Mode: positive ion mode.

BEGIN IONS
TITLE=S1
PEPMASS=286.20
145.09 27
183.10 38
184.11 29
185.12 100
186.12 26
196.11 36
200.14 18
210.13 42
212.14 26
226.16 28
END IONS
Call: Ion formula probably C18H25N2O+. What was isolated is the M+1 isotope of that ion. tR 216 s.

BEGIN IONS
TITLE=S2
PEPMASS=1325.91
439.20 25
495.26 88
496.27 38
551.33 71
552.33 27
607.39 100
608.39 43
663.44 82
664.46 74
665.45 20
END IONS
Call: Ion formula probably C84H127O8P2+. Another ion of the same compound would help confirm this. tR 505 s.

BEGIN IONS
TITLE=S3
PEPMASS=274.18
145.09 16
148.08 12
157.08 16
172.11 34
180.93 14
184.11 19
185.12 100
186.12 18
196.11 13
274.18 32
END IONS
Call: Ion formula probably C17H24NO2+. Confidence 0.55. tR 199 s.

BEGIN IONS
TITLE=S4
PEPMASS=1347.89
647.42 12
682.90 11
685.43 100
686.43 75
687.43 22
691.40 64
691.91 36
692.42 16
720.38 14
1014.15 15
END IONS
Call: Ion formula probably C84H126NaO8P2+. Another ion of the same compound would help confirm this. tR 508 s.

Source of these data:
Acquired on: maXis
Study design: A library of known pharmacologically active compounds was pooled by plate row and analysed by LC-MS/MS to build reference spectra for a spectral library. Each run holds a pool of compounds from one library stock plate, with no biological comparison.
This injection: dose: 10 µM; extract: methanol; run type: standard
Study: NIH Pharmacologically Active Library
Accession: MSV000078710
